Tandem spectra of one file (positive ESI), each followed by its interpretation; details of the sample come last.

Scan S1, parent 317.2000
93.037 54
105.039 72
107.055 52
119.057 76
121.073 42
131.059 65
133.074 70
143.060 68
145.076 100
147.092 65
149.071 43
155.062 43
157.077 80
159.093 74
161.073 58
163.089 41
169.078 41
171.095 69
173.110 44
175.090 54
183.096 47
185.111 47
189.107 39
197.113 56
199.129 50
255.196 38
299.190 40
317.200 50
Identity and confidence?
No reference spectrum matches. No formula scored well. Neutral losses: H2O to 299.190. Low-mass fragments fit 145.076 C9H9N2+, 143.060 C9H7N2+. RT 5.7 min.

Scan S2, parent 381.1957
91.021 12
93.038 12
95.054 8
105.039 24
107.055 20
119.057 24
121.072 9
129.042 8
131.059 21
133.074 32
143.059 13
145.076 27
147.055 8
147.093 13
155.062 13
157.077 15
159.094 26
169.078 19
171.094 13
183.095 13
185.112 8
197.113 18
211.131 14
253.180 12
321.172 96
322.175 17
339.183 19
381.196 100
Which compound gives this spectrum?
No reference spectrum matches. No formula scored well. Low-mass fragments fit 145.076 C9H9N2+. RT 5.8 min.

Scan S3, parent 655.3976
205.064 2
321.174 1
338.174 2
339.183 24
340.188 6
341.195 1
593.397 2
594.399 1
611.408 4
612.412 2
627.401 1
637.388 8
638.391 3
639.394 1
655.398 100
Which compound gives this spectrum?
Likely formula C40H56O6 ([M+Na]+, ion C40H56NaO6+). RT 5.8 min.

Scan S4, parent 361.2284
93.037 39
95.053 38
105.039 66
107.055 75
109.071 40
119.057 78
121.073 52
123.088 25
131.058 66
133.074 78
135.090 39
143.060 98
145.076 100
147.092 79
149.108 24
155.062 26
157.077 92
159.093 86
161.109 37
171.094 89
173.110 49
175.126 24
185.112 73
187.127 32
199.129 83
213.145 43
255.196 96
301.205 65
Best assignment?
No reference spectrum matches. No formula scored well. Low-mass fragments fit 149.108 C9H13N2+, 145.076 C9H9N2+, 143.060 C9H7N2+. RT 5.9 min.

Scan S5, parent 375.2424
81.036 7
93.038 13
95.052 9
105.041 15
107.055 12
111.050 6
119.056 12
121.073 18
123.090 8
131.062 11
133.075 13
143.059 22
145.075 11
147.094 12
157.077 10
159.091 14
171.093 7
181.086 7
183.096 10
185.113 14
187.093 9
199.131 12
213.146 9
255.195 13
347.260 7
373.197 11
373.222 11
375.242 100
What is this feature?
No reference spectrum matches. No formula scored well. RT 5.9 min.

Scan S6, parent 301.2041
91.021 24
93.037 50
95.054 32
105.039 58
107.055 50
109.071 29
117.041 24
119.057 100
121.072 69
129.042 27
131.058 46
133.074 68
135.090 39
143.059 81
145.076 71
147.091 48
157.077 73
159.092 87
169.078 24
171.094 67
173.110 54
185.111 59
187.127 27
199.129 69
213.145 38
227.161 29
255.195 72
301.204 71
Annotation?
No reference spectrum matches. No formula scored well. RT 6.0 min.

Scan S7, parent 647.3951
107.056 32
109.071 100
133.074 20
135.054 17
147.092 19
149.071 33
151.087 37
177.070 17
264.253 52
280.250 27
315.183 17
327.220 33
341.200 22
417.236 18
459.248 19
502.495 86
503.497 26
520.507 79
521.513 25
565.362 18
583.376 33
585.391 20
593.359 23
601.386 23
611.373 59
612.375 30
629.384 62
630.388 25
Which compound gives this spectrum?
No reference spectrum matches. No formula scored well. Neutral losses: H2O to 629.384, 2 H2O to 611.373, CH2O2 + H2O to 583.376. Low-mass fragments fit 151.087 C8H11N2O+. RT 6.0 min.

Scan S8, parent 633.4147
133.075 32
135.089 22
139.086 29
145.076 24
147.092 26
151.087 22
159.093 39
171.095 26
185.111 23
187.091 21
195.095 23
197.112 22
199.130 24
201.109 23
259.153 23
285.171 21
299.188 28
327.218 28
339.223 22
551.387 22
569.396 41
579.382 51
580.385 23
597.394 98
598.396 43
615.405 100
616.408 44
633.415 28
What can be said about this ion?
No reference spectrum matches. No formula scored well. Neutral losses: 2 H2O to 597.394, 3 H2O to 579.382, CH2O2 + H2O to 569.396. Low-mass fragments fit 151.087 C8H11N2O+, 145.076 C9H9N2+. RT 6.0 min.

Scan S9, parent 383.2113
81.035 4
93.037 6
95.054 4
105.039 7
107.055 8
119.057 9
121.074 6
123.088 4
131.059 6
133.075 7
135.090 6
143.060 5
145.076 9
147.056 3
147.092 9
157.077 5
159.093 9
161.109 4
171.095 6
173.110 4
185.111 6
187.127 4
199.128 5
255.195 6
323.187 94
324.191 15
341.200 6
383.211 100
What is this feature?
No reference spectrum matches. No formula scored well. Low-mass fragments fit 145.076 C9H9N2+, 143.060 C9H7N2+. RT 6.0 min.

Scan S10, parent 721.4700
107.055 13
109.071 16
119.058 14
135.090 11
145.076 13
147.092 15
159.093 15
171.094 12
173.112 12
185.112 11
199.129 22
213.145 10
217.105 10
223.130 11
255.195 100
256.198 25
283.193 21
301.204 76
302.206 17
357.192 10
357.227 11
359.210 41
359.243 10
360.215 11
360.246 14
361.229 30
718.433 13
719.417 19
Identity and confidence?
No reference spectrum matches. No formula scored well. Low-mass fragments fit 145.076 C9H9N2+. RT 6.0 min.

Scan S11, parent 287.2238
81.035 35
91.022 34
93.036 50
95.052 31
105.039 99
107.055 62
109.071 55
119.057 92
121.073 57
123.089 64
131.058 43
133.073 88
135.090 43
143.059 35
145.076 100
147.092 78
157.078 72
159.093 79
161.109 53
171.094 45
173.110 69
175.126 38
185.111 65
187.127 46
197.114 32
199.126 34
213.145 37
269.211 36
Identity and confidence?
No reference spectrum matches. No formula scored well. Low-mass fragments fit 145.076 C9H9N2+. RT 6.1 min.

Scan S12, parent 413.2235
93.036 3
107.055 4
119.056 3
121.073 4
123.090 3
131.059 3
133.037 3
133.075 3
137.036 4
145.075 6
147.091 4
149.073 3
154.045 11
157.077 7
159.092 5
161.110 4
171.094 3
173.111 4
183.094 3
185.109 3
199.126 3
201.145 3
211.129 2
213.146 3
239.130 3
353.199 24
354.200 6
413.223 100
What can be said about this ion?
Ion formula probably C27H29N2O2+. RT 6.1 min.

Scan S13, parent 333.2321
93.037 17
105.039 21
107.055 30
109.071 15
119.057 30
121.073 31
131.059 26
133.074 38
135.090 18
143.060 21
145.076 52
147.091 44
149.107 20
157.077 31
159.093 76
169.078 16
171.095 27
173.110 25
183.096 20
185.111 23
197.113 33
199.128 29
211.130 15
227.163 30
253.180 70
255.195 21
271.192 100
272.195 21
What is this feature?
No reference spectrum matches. No formula scored well. Low-mass fragments fit 149.107 C9H13N2+, 145.076 C9H9N2+. RT 6.1 min.

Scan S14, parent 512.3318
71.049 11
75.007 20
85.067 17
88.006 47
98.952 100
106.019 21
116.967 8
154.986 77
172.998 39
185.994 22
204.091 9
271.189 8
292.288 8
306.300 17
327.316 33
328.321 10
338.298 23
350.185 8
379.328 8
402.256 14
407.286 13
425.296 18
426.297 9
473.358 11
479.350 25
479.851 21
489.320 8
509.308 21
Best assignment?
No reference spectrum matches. No formula scored well. Low-mass fragments fit 75.007 C2H3O3+, 71.049 C4H7O+. RT 6.1 min.

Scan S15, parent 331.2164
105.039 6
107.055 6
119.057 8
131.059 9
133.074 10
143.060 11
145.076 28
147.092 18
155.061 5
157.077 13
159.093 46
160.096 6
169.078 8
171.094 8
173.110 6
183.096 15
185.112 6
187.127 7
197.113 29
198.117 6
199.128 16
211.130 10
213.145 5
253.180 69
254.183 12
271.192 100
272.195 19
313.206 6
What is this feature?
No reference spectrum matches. No formula scored well. Low-mass fragments fit 145.076 C9H9N2+, 143.060 C9H7N2+. RT 6.2 min.

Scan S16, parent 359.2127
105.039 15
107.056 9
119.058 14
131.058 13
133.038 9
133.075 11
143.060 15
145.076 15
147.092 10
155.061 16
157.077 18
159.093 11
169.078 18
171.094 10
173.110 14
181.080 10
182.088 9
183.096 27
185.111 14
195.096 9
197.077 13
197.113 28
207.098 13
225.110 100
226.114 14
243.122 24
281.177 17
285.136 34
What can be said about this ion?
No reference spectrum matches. No formula scored well. Low-mass fragments fit 157.077 C10H9N2+, 145.076 C9H9N2+, 143.060 C9H7N2+. RT 6.2 min.

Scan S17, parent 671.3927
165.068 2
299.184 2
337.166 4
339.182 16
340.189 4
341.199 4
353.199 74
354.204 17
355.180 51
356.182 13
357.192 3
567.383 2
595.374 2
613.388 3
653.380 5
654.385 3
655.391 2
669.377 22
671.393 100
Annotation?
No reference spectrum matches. Formula candidates: C37H55N2O9+ 0.49. RT 6.2 min.

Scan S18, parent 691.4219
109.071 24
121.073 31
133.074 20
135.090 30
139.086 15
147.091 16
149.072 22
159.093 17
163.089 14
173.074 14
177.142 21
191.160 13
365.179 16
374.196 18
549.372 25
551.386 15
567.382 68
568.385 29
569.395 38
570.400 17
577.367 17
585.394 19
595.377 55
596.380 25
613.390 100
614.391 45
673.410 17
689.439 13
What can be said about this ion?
Ion formula probably C42H59O8+. A better scan would help confirm this. RT 6.2 min.

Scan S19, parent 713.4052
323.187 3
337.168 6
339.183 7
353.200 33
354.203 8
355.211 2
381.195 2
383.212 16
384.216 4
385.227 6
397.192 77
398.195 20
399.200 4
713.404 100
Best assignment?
Ion formula probably C42H58NaO8+. Another ion of the same compound would help confirm this. Some main peaks are unassigned, so the spectrum may be mixed. RT 6.2 min.

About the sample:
Species: Sarcophyton glaucum
MS platform: maXis
This injection: material: soft coral tissue, dried; genotype: clade F; extract: dichloromethane-methanol (1:1); method: C18 reverse phase, ESI positive, maXis; latitude and longitude as deposited: 7.18 N, 134.36 E
Data set: Sarcophyton coral samples from Palau
